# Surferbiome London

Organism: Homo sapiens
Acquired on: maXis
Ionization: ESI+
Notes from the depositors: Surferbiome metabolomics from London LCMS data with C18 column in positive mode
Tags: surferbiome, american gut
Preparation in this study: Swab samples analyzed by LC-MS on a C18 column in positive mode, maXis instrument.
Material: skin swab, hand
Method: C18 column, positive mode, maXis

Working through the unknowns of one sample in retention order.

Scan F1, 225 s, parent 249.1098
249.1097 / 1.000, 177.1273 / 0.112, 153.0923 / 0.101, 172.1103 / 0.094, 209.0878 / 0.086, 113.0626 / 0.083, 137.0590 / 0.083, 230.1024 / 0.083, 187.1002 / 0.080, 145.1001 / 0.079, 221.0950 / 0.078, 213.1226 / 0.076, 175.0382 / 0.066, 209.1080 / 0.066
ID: The ion is C12H18NaO4+. Another ion of the same compound would help confirm this.

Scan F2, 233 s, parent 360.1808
163.0749 / 1.000 = C10H11O2+, 164.0775 / 0.202, 155.1104 / 0.135, 105.0329 / 0.118 = C7H5O+, 343.2148 / 0.115, 226.1543 / 0.103, 217.1432 / 0.100 = C11H21O4+, 313.1158 / 0.096, 325.2006 / 0.096, 201.1340 / 0.093, 329.1028 / 0.092, 326.2070 / 0.086, 323.1815 / 0.083, 341.1754 / 0.081
ID: Ion formula probably C20H26NO5+. (p = 0.84)

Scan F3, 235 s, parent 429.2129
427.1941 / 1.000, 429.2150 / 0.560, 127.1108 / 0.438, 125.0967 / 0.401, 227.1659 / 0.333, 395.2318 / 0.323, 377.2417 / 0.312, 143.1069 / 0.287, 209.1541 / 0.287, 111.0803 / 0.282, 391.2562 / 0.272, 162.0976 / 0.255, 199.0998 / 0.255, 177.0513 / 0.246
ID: By mass alone: 143.1069 C8H15O2+, 111.0803 C7H11O+. No formula scored well. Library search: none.

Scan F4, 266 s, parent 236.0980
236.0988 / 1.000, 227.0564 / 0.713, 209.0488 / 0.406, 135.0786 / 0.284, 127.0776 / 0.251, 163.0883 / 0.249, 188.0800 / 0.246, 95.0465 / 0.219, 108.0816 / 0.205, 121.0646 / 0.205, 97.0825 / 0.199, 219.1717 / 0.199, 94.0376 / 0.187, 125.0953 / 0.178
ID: No formula scored well. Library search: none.

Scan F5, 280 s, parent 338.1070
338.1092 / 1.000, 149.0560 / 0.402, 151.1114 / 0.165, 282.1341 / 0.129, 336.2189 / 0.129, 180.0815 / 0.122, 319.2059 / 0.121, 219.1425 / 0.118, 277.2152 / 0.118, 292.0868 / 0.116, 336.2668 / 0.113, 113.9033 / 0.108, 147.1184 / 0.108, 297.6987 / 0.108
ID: By mass alone: 151.1114 C10H15O+. No formula scored well. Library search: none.

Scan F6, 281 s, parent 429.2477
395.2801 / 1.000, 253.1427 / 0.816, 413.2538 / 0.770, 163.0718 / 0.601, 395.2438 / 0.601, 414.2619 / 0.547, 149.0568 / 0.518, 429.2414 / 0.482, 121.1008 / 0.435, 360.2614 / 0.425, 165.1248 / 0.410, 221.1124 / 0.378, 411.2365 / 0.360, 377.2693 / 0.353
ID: Mass differences fit H2O to 411.2365. By mass alone: 121.1008 C9H13+. No formula scored well. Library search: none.

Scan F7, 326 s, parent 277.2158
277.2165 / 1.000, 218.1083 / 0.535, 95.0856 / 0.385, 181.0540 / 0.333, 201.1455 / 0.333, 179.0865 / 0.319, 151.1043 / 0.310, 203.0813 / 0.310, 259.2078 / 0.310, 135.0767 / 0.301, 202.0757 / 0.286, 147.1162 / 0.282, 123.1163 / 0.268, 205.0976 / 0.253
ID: Ion formula probably C18H29O2+. Some main peaks are unassigned, so the spectrum may be mixed.

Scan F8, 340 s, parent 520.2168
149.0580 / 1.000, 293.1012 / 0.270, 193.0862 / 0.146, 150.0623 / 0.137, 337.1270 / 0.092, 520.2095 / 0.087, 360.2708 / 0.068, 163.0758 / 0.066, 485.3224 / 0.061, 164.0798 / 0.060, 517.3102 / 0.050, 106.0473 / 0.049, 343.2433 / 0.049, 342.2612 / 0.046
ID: Ion formula probably C26H34NO10+. This scan alone may not settle the call. Some main peaks are unassigned, so the spectrum may be mixed.

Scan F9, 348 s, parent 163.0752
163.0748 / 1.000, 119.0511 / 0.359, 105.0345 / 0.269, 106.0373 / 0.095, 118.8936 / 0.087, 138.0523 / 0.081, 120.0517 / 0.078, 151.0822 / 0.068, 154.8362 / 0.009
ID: Ion formula probably C10H11O2+. This scan alone may not settle the call.

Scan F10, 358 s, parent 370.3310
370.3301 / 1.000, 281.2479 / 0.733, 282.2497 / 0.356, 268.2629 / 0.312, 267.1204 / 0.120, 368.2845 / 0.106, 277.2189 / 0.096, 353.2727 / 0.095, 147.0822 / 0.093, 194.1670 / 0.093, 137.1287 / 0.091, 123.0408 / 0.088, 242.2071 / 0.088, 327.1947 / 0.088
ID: The ion is C22H44NO3+.

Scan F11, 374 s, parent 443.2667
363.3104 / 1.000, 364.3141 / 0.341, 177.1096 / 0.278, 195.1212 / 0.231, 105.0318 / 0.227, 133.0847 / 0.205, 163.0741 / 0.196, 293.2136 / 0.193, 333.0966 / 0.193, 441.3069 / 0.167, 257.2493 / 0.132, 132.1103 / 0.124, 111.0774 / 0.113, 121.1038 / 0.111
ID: No formula scored well. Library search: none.

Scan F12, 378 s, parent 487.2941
407.3360 / 1.000 = C22H47O6+ loss of SO3, 89.0584 / 0.246 = C4H9O2+, 408.3428 / 0.244, 177.1113 / 0.242 = C8H17O4+, 239.1490 / 0.232 = C10H23O6+, 133.0844 / 0.223 = C6H13O3+, 125.0939 / 0.119, 169.1922 / 0.097, 213.1142 / 0.097, 476.8537 / 0.095, 453.3584 / 0.094, 219.1778 / 0.074 = C12H27OS+, 102.0667 / 0.071, 479.3166 / 0.067
ID: Ion formula probably C22H47O9S+. (p = 0.57).
Ranked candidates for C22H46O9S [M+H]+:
  C12-alkyl-5-ethoxy-sulfate, CCCCCCCCCCCCOCCOCCOCCOCCOCCOS(=O)(=O)O (38%)
  CCCCCCCCOCCCOCCCOCCCOCCCOCCOS(=O)(=O)O (5%)
  other (57%)

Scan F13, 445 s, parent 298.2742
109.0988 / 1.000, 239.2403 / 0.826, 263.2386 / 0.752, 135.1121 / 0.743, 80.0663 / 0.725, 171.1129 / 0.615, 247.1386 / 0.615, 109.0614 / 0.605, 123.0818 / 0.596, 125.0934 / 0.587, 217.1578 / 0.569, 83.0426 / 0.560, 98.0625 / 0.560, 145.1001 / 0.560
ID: Ion formula probably C18H36NO2+. Some main peaks are unassigned, so the spectrum may be mixed.

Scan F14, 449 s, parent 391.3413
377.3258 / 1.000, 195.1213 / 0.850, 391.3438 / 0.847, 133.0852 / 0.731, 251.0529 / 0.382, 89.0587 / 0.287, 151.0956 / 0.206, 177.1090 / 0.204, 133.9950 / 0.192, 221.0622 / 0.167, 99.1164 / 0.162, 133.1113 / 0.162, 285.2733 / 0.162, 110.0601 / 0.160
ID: By mass alone: 110.0601 C6H8NO+, 99.1164 C7H15+, 89.0587 C4H9O2+. Often a marker: 89.0587 (polyethylene glycol unit); isomers are possible. No formula scored well. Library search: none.

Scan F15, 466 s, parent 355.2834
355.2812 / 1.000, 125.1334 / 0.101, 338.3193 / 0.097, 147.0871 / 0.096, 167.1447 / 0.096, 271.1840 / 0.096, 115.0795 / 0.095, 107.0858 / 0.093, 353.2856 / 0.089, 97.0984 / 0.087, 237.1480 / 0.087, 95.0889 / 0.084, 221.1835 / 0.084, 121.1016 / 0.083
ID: Ion formula probably C21H39O4+. This scan alone may not settle the call.
